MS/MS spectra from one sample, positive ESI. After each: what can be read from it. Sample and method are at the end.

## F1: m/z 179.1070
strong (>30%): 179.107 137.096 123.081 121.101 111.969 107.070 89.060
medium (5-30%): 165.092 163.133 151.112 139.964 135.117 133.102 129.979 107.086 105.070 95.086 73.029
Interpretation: Ion C11H15O2+, likely [M+H]+ of C11H14O2; structure open. Estimated probability 0.75. It comes off at 2.9 min.
Peaks: 73.029: C3H5O2+ | 95.086: C7H11+ loss of C4H4O2 | 105.070: C8H9+ loss of C3H6O2 | 107.086: C8H11+ loss of C3H4O2 | 121.101: C9H13+ loss of C2H2O2 | 123.081: C8H11O+ loss of C3H4O | 133.102: C10H13+ loss of CH2O2 | 135.117: C10H15+ loss of CO2 | 137.096: C9H13O+ loss of C2H2O | 151.112: C10H15O+ loss of CO | 165.092: C10H13O2+ loss of CH2 | 179.107: C11H15O2+ precursor

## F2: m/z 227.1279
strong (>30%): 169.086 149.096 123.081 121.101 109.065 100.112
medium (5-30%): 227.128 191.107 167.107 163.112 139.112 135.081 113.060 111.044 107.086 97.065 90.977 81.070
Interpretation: Ion C12H19O4+, likely [M+H]+ of C12H18O4; structure open. Estimated probability 0.83. It comes off at 2.9 min.
Peaks: 81.070: C6H9+ | 97.065: C6H9O+ | 107.086: C8H11+ | 109.065: C7H9O+ | 111.044: C6H7O2+ | 113.060: C6H9O2+ | 121.101: C9H13+ | 123.081: C8H11O+ | 135.081: C9H11O+ loss of C3H8O3 | 139.112: C9H15O+ loss of C3H4O3 | 149.096: C10H13O+ loss of C2H6O3 | 163.112: C11H15O+ loss of CH2O2 + H2O | 167.107: C10H15O2+ loss of C2H4O2 | 169.086: C9H13O3+ loss of C3H6O | 191.107: C12H15O2+ loss of 2 H2O | 227.128: C12H19O4+ precursor

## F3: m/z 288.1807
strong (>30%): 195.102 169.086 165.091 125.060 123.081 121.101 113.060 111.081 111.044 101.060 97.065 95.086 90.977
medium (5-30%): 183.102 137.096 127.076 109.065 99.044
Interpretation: Ion C14H26NO5+, likely [M+NH4]+ of C14H22O5; structure open. Estimated probability 0.75. It comes off at 2.8 min.
Peaks: 95.086: C7H11+ | 97.065: C6H9O+ | 99.044: C5H7O2+ | 101.060: C5H9O2+ | 109.065: C7H9O+ | 111.044: C6H7O2+ | 111.081: C7H11O+ | 113.060: C6H9O2+ | 121.101: C9H13+ | 123.081: C8H11O+ | 125.060: C7H9O2+ | 127.076: C7H11O2+ | 137.096: C9H13O+ | 169.086: C9H13O3+ | 183.102: C10H15O3+ | 195.102: C11H15O3+ loss of C3H11NO2

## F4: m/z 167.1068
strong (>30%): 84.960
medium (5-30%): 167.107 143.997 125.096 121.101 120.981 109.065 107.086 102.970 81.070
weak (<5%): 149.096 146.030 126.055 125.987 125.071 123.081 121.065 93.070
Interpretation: Ion C10H15O2+, likely [M+H]+ of C10H14O2; structure open. Some main peaks are unassigned, so the spectrum may be mixed. It comes off at 2.8 min.

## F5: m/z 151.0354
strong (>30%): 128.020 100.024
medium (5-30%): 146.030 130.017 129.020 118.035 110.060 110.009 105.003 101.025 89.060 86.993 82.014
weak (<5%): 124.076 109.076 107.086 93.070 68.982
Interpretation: Reads as magnesium adduct ion (MgC5H7N2O2+). Estimated probability 0.79. It comes off at 2.9 min.

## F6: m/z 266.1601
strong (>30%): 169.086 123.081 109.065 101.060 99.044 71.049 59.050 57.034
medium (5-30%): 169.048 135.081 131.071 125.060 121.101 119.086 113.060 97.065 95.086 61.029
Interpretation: Ion C11H24NO6+, likely [M+NH4]+ of C11H20O6; structure open. Estimated probability 0.89. It comes off at 2.8 min.
Peaks: 57.034: C3H5O+ | 59.050: C3H7O+ | 61.029: C2H5O2+ | 71.049: C4H7O+ | 95.086: C7H11+ | 97.065: C6H9O+ | 99.044: C5H7O2+ | 101.060: C5H9O2+ | 109.065: C7H9O+ | 113.060: C6H9O2+ | 119.086: C9H11+ | 121.101: C9H13+ | 123.081: C8H11O+ | 125.060: C7H9O2+ | 131.071: C6H11O3+ | 135.081: C9H11O+ | 169.086: C9H13O3+ loss of C2H11NO3

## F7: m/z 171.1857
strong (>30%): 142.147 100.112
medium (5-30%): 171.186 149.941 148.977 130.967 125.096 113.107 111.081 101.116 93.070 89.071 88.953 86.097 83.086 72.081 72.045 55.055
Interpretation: Ion C10H23N2+, likely [M+H]+ of C10H22N2; structure open. Estimated probability 0.85. It comes off at 2.8 min.
Peaks: 55.055: C4H7+ | 72.081: C4H10N+ loss of C6H13N | 83.086: C6H11+ loss of C4H12N2 | 86.097: C5H12N+ loss of C5H11N | 93.070: C7H9+ loss of C3H14N2 | 100.112: C6H14N+ loss of C4H9N | 113.107: C6H13N2+ loss of C4H10 | 171.186: C10H23N2+ precursor

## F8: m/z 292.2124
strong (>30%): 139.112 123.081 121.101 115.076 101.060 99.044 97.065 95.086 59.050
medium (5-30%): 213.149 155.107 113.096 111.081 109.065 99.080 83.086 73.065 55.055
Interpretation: Ion C14H30NO5+, likely [M+NH4]+ of C14H26O5; structure open. Estimated probability 0.78. It comes off at 2.8 min.
Peaks: 55.055: C4H7+ | 59.050: C3H7O+ | 73.065: C4H9O+ | 83.086: C6H11+ | 95.086: C7H11+ | 97.065: C6H9O+ | 99.044: C5H7O2+ | 99.080: C6H11O+ | 101.060: C5H9O2+ | 109.065: C7H9O+ | 111.081: C7H11O+ | 113.096: C7H13O+ | 115.076: C6H11O2+ | 121.101: C9H13+ | 123.081: C8H11O+ | 139.112: C9H15O+ | 155.107: C9H15O2+ | 213.149: C12H21O3+ loss of C2H9NO2

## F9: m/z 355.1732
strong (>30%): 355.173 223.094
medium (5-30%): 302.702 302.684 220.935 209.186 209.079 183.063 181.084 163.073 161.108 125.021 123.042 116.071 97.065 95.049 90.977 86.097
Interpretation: Formula candidates: C14H23N6O5+, score 0.11. Fragments with one fitting formula: 161.108 C10H13N2+, 116.071 C5H10NO2+, 97.065 C6H9O+, 95.049 C6H7O+, 86.097 C5H12N+. It comes off at 2.8 min.

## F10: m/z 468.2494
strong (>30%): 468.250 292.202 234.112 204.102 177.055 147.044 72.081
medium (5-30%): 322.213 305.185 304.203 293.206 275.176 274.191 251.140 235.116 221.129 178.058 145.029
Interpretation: Tentatively COc1cc(C=CC(=O)NCCCCN(CCCN)C(=O)C=Cc2ccc(O)cc2)ccc1O or a related isomer (C26H33N3O5, [M+H]+). Likely class: Cinnamic acids and derivatives. Estimated probability 0.53. It comes off at 2.8 min.
Possible structures for C26H33N3O5 [M+H]+ (probability): COc1cc(C=CC(=O)NCCCCN(CCCN)C(=O)C=Cc2ccc(O)cc2)ccc1O: 0.12 | COc1cc(C=CC(=O)NCCCCNCCCNC(=O)C=Cc2ccc(O)cc2)ccc1O: 0.11 | COc1cc(C=CC(=O)N(CCCCN)CCCNC(=O)C=Cc2ccc(O)cc2)ccc1O: 0.10 | COc1cc(C=CC(=O)NCCCNCCCCNC(=O)C=Cc2ccc(O)cc2)ccc1O: 0.05 | not listed: 0.62
Peaks: 72.081: C4H10N+ | 145.029: C9H5O2+ | 147.044: C9H7O2+ | 177.055: C10H9O3+ | 204.102: C12H14NO2+ | 221.129: C12H17N2O2+ | 234.112: C13H16NO3+ | 251.140: C13H19N2O3+ | 274.191: C16H24N3O+ | 275.176: C16H23N2O2+ | 292.202: C16H26N3O2+ | 304.203: C17H26N3O2+ | 305.185: C17H25N2O3+ | 322.213: C17H28N3O3+ | 468.250: C26H34N3O5+ precursor

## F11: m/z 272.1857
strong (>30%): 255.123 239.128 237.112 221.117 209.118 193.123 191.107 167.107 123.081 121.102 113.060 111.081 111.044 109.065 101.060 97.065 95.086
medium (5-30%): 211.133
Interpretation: Best ion formula, uncertain: C14H26NO4+. This ion alone may not settle the call. Estimated probability 0.84. It comes off at 2.9 min.
Peaks: 95.086: C7H11+ | 97.065: C6H9O+ | 101.060: C5H9O2+ | 109.065: C7H9O+ | 111.044: C6H7O2+ | 111.081: C7H11O+ | 113.060: C6H9O2+ | 121.102: C9H13+ | 123.081: C8H11O+ | 167.107: C10H15O2+ | 191.107: C12H15O2+ loss of C2H11NO2 | 193.123: C12H17O2+ loss of C2H9NO2 | 209.118: C12H17O3+ loss of C2H9NO | 211.133: C12H19O3+ loss of C2H7NO

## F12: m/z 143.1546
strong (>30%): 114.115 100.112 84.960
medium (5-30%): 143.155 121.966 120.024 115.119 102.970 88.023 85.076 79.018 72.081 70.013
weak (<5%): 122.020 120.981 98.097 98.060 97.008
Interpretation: Ion C8H19N2+, likely [M+H]+ of C8H18N2; structure open. Estimated probability 0.74. It comes off at 2.9 min.
Peaks: 72.081: C4H10N+ loss of C4H9N | 85.076: C4H9N2+ loss of C4H10 | 98.097: C6H12N+ loss of C2H7N | 100.112: C6H14N+ loss of C2H5N | 143.155: C8H19N2+ precursor

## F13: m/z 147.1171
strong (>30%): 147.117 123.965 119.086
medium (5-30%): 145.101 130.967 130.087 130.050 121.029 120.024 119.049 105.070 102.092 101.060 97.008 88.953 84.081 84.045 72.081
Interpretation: Losses from the precursor: C2H4 to 119.086, C3H6 to 105.070. Fragments with one fitting formula: 145.101 C11H13+, 119.086 C9H11+, 105.070 C8H9+. It comes off at 2.7 min.

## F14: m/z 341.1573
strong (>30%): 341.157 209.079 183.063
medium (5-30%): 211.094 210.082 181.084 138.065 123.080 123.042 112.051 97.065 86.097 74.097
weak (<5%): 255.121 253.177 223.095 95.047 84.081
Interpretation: Ion C15H26NaO7+, likely [M+Na]+ of C15H26O7; structure open. Estimated probability 0.78. It comes off at 2.9 min.
Peaks: 95.047: C4H8NaO+ | 97.065: C6H9O+ | 123.042: C5H8NaO2+ | 123.080: C8H11O+ | 181.084: C8H14NaO3+ | 183.063: C7H12NaO4+ | 209.079: C9H14NaO4+ | 211.094: C9H16NaO4+ | 223.095: C10H16NaO4+ | 253.177: C13H26NaO3+ loss of C2O4 | 255.121: C11H20NaO5+ loss of C4H6O2 | 341.157: C15H26NaO7+ precursor

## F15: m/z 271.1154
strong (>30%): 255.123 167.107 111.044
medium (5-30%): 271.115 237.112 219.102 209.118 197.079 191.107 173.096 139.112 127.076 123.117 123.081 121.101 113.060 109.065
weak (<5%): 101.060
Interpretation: Ion C11H20NaO6+, likely [M+Na]+ of C11H20O6; structure open. A better scan would help confirm this. Estimated probability 0.71. It comes off at 2.8 min.
Peaks: 101.060: C5H9O2+ | 109.065: C7H9O+ | 111.044: C6H7O2+ | 113.060: C6H9O2+ | 121.101: C9H13+ | 123.081: C8H11O+ | 123.117: C9H15+ | 127.076: C7H11O2+ | 139.112: C9H15O+ | 167.107: C10H15O2+ | 197.079: C8H14NaO4+ loss of C3H6O2 | 271.115: C11H20NaO6+ precursor

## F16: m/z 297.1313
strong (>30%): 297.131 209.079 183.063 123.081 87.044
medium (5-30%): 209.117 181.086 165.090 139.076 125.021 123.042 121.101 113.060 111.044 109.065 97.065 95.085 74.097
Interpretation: Losses from the precursor: C5H8O4 to 165.090. Fragments with one fitting formula: 139.076 C8H11O2+, 123.081 C8H11O+, 121.101 C9H13+, 113.060 C6H9O2+, 111.044 C6H7O2+, 109.065 C7H9O+, 97.065 C6H9O+, 95.085 C7H11+, 87.044 C4H7O2+, 74.097 C4H12N+. It comes off at 2.8 min.

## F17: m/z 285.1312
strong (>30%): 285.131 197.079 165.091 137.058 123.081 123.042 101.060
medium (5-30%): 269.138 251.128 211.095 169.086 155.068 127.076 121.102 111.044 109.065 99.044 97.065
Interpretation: Best ion formula, uncertain: C12H22NaO6+. A better scan would help confirm this. Estimated probability 0.69. It comes off at 2.8 min.
Peaks: 97.065: C6H9O+ | 99.044: C5H7O2+ | 101.060: C5H9O2+ | 109.065: C7H9O+ | 111.044: C6H7O2+ | 121.102: C9H13+ | 123.042: C5H8NaO2+ | 123.081: C8H11O+ | 127.076: C7H11O2+ | 137.058: C6H10NaO2+ | 155.068: C6H12NaO3+ | 165.091: C10H13O2+ | 169.086: C9H13O3+ | 197.079: C8H14NaO4+ loss of C4H8O2 | 211.095: C9H16NaO4+ loss of C3H6O2 | 285.131: C12H22NaO6+ precursor

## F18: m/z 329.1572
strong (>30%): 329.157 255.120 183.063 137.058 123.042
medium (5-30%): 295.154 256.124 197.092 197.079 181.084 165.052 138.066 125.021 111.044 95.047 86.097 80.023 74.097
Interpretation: Fragments with one fitting formula: 111.044 C6H7O2+, 86.097 C5H12N+, 74.097 C4H12N+. It comes off at 2.8 min.

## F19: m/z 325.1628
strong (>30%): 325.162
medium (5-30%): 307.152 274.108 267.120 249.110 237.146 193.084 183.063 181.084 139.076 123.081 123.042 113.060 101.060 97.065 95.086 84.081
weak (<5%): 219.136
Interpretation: Losses from the precursor: H2O to 307.152. Fragments with one fitting formula: 123.081 C8H11O+, 113.060 C6H9O2+, 101.060 C5H9O2+, 97.065 C6H9O+, 95.086 C7H11+, 84.081 C5H10N+. It comes off at 2.7 min.

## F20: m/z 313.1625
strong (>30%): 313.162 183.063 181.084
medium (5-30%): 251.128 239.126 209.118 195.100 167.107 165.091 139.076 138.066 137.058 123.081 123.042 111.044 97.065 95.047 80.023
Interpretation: Best ion formula, uncertain: C14H26NaO6+. Estimated probability 0.57. It comes off at 2.9 min.
Peaks: 95.047: C4H8NaO+ | 97.065: C6H9O+ | 111.044: C6H7O2+ | 123.042: C5H8NaO2+ | 123.081: C8H11O+ | 137.058: C6H10NaO2+ | 139.076: C8H11O2+ | 165.091: C10H13O2+ | 167.107: C10H15O2+ | 181.084: C8H14NaO3+ | 183.063: C7H12NaO4+ | 195.100: C9H16NaO3+ | 209.118: C12H17O3+ | 239.126: C11H20NaO4+ loss of C3H6O2 | 313.162: C14H26NaO6+ precursor

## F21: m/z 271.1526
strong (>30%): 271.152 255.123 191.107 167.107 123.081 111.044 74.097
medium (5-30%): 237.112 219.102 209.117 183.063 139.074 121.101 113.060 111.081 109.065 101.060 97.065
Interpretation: Fragments with one fitting formula: 123.081 C8H11O+, 121.101 C9H13+, 113.060 C6H9O2+, 111.081 C7H11O+, 111.044 C6H7O2+, 109.065 C7H9O+, 101.060 C5H9O2+, 97.065 C6H9O+, 74.097 C4H12N+. It comes off at 2.8 min.

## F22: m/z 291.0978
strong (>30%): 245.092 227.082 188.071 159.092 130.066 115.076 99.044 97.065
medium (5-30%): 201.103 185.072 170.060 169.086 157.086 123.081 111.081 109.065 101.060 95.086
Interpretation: [M+H]+ of C14H14N2O5; best candidate, uncertain: Malonyltryptophan, O=C(O)CC(=O)NC(Cc1c[nH]c2ccccc12)C(=O)O. Likely class: Carboxylic acids and derivatives. Estimated probability 0.50. It comes off at 2.8 min.
Possible structures for C14H14N2O5 [M+H]+ (probability): Malonyltryptophan, O=C(O)CC(=O)NC(Cc1c[nH]c2ccccc12)C(=O)O: 0.50 | not listed: 0.50
Peaks: 95.086: C7H11+ | 97.065: C6H9O+ | 99.044: C5H7O2+ | 101.060: C5H9O2+ | 109.065: C7H9O+ | 111.081: C7H11O+ | 115.076: C6H11O2+ | 123.081: C8H11O+ | 130.066: C9H8N+ | 159.092: C10H11N2+ | 170.060: C11H8NO+ | 185.072: C11H9N2O+ | 188.071: C11H10NO2+ | 201.103: C12H13N2O+ loss of C2H2O4 | 227.082: C13H11N2O2+ loss of CH2O2 + H2O | 245.092: C13H13N2O3+ loss of CH2O2

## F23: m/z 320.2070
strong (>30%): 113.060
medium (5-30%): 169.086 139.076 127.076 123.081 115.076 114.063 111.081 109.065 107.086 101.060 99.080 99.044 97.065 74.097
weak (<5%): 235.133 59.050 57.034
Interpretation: Ion C15H30NO6+, likely [M+NH4]+ of C15H26O6; structure open. Estimated probability 0.90. It comes off at 2.8 min.
Possible structures for C15H26O6 [M+NH4]+ (probability): CC1(C)OCC(C2OC(C)(C)OC2C2COC(C)(C)O2)O1: 0.15 | COC1(C)C(C)(C2COC(C)(C)O2)OC2(C)OCOC21C: 0.08 | C=CC(O)(C1COC(C)(C)O1)C(OC)C1COC(C)(C)O1: 0.03 | not listed: 0.74
Peaks: 57.034: C3H5O+ | 59.050: C3H7O+ | 97.065: C6H9O+ | 99.044: C5H7O2+ | 99.080: C6H11O+ | 101.060: C5H9O2+ | 107.086: C8H11+ | 109.065: C7H9O+ | 111.081: C7H11O+ | 113.060: C6H9O2+ | 115.076: C6H11O2+ | 123.081: C8H11O+ | 127.076: C7H11O2+ | 139.076: C8H11O2+ | 169.086: C9H13O3+ | 235.133: C14H19O3+ loss of CH11NO3

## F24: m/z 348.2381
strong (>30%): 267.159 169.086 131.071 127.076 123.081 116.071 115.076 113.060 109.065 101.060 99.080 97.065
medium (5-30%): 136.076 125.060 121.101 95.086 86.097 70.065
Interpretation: Best ion formula, uncertain: C17H34NO6+. Estimated probability 0.80. It comes off at 2.7 min.
Peaks: 95.086: C7H11+ | 97.065: C6H9O+ | 99.080: C6H11O+ | 101.060: C5H9O2+ | 109.065: C7H9O+ | 113.060: C6H9O2+ | 115.076: C6H11O2+ | 121.101: C9H13+ | 123.081: C8H11O+ | 125.060: C7H9O2+ | 127.076: C7H11O2+ | 131.071: C6H11O3+ | 169.086: C9H13O3+ | 267.159: C15H23O4+ loss of C2H11NO2

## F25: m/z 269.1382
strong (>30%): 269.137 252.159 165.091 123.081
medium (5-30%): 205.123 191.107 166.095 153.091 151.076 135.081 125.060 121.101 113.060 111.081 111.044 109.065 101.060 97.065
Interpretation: The ion is C14H21O5+. A better scan would help confirm this. Estimated probability 0.96. It comes off at 2.9 min.
Peaks: 97.065: C6H9O+ | 101.060: C5H9O2+ | 109.065: C7H9O+ | 111.044: C6H7O2+ | 111.081: C7H11O+ | 113.060: C6H9O2+ | 121.101: C9H13+ | 123.081: C8H11O+ | 125.060: C7H9O2+ | 135.081: C9H11O+ | 151.076: C9H11O2+ | 153.091: C9H13O2+ | 165.091: C10H13O2+ | 191.107: C12H15O2+ loss of C2H6O3 | 205.123: C13H17O2+ loss of CH2O2 + H2O | 269.137: C14H21O5+ precursor

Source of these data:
Sample origin: Mus musculus
Mass spectrometer: Q Exactive
Study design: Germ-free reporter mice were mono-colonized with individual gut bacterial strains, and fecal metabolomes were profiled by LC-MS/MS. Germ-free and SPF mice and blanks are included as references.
Material: feces
Treatment: mono-colonized with Parabacteroides merdae
Title: Mono-Colonized GF Reporter Mice
Tags: Germ-free, Mouse
Accession: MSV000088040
